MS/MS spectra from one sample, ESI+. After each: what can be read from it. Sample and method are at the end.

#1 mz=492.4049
'74.0971': 100
'357.1475': 20
'57.0705': 12 "C4H9+"
'75.0435': 4
Result: Best ion formula, uncertain: C30H54NO4+. A better scan would help confirm this. tR 11.7 min.

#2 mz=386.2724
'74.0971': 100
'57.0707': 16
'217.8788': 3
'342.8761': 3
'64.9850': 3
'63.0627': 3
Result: Tentative formulas, best first: C21H40NO3S+ 0.52. If right, neutral C21H39NO3S, [M+H]+. Under C21H40NO3S+: assigned ions: 74.0971 C4H12N+, 57.0707 C4H9+. tR 11.9 min.

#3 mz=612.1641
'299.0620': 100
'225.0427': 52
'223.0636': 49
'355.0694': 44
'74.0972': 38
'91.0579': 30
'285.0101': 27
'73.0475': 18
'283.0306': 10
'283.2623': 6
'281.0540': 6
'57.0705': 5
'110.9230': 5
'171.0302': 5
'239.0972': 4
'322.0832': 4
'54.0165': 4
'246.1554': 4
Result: Likely siloxane background ion. tR 11.8 min.

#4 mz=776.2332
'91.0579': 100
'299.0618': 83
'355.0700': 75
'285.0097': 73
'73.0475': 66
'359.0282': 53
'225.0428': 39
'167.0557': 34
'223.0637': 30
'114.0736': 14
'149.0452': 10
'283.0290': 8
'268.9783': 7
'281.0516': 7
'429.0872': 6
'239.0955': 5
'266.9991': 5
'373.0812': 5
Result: Likely siloxane background ion. tR 11.9 min.

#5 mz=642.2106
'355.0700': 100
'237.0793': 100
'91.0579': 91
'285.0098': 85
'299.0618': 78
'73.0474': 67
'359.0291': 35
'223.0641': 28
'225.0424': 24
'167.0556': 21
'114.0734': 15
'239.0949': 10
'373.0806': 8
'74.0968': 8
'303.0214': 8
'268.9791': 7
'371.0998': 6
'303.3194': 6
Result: Likely siloxane background ion. tR 11.7 min.

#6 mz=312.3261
'312.3263': 100 "precursor"
'88.0762': 17 "C4H10NO+"
'102.0921': 12 "C5H12NO+"
'57.0708': 11 "C4H9+"
'225.1438': 5
'74.0968': 5 "C4H12N+"
'167.1729': 4
'71.0863': 4 "C5H11+"
Result: Tentatively Icosanamide, CCCCCCCCCCCCCCCCCCCC(N)=O or a related isomer (C20H41NO, [M+H]+). Class: Fatty Acyls. tR 11.8 min.
Candidates for C20H41NO [M+H]+, with the chance of each: Icosanamide, CCCCCCCCCCCCCCCCCCCC(N)=O, p=34%; something else, p=66%

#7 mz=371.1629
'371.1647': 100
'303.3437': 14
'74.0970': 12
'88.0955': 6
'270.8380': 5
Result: Likely siloxane background ion. A better scan would help confirm this. tR 11.8 min.

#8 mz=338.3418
'83.0861': 100 "C6H11+"
'69.0706': 91 "C5H9+"
'97.1017': 86 "C7H13+"
'57.0706': 69 "C4H9+"
'95.0860': 50 "C7H11+"
'71.0862': 49 "C5H11+"
'81.0705': 46 "C6H9+"
'111.1172': 41 "C8H15+"
'55.0550': 38 "C4H7+"
'338.3416': 38 "precursor"
'135.1170': 33 "C10H15+"
'114.0917': 30 "C6H12NO+"
'109.1016': 30 "C8H13+"
'121.1015': 28 "C9H13+"
'85.1017': 28 "C6H13+"
'303.3054': 26 "C22H39+ loss of H2O + NH3"
'100.0762': 25 "C5H10NO+"
'111.0808': 23 "C7H11O+"
Result: C22H44NO+; most likely C22H43NO as [M+H]+. No structure assigned. tR 11.7 min.

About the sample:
Source given for the study: environmental samples
Acquired on: Q Exactive HF
Preparation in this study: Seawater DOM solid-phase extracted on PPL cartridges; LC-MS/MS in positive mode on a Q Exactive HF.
Run details: extract: PPL solid-phase extraction; material: seawater dissolved organic matter; method: LC-MS/MS positive mode, Q Exactive HF; setting: incubation experiment E1
Study: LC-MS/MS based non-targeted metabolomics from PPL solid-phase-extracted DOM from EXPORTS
